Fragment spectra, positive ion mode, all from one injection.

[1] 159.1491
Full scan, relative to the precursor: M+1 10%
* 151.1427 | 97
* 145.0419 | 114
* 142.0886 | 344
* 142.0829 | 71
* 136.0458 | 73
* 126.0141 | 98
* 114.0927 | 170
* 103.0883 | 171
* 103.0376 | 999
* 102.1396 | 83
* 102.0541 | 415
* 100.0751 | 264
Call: Ion formula probably C8H19N2O+. This scan alone may not settle the call. Much of the strong signal is not assigned to this ion. Observed at 41 s. CE 15.

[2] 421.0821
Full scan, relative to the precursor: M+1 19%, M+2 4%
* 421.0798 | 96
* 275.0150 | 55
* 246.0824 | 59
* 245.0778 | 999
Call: Tentative formulas, best first: C17H17N4O7S+, score 0.15. Observed at 269 s. CE 15.

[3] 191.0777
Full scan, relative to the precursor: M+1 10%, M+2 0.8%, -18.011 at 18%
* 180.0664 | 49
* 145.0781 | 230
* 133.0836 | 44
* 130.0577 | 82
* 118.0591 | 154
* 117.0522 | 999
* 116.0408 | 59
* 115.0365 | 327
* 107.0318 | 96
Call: Tentative formulas, best first: C5H11N4O4+, score 0.17. Observed at 269 s. CE 15.

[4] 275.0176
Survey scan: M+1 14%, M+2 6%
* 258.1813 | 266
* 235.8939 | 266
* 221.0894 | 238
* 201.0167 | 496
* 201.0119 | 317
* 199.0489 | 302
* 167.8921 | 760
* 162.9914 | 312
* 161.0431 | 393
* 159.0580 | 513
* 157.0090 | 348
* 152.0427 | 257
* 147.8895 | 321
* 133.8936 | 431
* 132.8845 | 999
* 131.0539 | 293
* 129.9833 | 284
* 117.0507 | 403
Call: Mass differences fit C2H2O3 to 201.0167. Observed at 271 s. CE 15.

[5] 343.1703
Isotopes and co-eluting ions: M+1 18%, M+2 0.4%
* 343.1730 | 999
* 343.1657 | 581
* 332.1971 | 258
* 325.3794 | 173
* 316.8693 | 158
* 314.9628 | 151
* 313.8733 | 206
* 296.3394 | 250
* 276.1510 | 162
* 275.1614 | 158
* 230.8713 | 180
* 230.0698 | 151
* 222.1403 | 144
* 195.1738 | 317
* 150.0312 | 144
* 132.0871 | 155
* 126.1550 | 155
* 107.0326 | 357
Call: Low-mass fragments fit 107.0326 C3H7O4+. Observed at 272 s. CE 15.

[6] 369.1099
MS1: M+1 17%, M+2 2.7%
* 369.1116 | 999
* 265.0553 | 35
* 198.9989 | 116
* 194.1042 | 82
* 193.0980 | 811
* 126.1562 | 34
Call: Tentative formulas, best first: C16H21N2O6S+, score 0.15. Observed at 277 s. CE 15.

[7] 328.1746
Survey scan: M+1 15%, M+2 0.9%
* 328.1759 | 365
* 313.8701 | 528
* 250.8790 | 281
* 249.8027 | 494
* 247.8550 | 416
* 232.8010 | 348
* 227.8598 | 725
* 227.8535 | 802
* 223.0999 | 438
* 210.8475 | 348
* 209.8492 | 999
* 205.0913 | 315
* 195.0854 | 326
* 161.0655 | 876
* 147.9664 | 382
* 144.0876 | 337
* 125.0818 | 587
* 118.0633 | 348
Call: Ion formula probably C16H26NO6+. Another ion of the same compound would help confirm this. Much of the strong signal is not assigned to this ion. Observed at 283 s. CE 15.

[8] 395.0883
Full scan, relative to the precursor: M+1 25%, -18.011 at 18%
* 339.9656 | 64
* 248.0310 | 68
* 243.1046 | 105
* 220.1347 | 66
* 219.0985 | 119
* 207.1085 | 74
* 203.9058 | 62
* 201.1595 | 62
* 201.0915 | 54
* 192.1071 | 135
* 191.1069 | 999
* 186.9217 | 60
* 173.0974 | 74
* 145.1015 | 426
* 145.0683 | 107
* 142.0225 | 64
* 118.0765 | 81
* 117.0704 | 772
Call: Low-mass fragments fit 145.1015 C11H13+, 117.0704 C9H9+. Observed at 288 s. CE 15.

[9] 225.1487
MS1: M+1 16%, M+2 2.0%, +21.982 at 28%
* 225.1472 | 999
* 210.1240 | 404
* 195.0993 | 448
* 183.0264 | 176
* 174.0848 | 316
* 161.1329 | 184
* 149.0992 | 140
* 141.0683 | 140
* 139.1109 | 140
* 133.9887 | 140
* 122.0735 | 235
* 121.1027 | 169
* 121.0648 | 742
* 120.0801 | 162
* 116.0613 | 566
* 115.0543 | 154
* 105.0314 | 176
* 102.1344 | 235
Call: Mass differences fit CH2O2 + H2O to 161.1329. Low-mass fragments fit 161.1329 C12H17+, 121.1027 C9H13+. Observed at 290 s. CE 15.

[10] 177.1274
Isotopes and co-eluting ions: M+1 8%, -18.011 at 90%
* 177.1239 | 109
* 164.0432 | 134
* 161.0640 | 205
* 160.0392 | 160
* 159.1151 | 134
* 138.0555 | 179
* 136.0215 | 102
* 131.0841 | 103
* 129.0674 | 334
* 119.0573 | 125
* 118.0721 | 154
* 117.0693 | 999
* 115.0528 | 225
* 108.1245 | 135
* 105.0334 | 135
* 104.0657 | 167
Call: Ion formula probably C12H17O+. Observed at 306 s. CE 15.

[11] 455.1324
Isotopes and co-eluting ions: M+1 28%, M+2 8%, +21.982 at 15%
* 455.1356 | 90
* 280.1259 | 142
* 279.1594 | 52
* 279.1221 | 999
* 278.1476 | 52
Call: Ion formula probably C22H24NaO9+. Another ion of the same compound would help confirm this. Observed at 367 s. CE 15.

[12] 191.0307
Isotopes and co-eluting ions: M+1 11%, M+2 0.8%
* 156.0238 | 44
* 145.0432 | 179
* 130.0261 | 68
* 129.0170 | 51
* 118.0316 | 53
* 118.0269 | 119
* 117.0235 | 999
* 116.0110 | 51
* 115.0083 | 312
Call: Tentative formulas, best first: C6H11N2OS2+, score 0.20. Observed at 378 s. CE 15.

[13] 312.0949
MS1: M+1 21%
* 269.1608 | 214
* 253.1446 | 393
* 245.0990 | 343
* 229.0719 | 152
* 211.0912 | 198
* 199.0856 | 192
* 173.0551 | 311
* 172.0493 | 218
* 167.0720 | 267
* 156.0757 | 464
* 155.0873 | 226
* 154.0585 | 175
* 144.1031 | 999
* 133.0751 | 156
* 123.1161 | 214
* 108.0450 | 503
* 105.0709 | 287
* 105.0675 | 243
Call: Low-mass fragments fit 144.1031 C7H14NO2+, 105.0709 C8H9+. Observed at 399 s. CE 15.

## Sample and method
Mass spectrometer: Waters SYNAPT G2-S
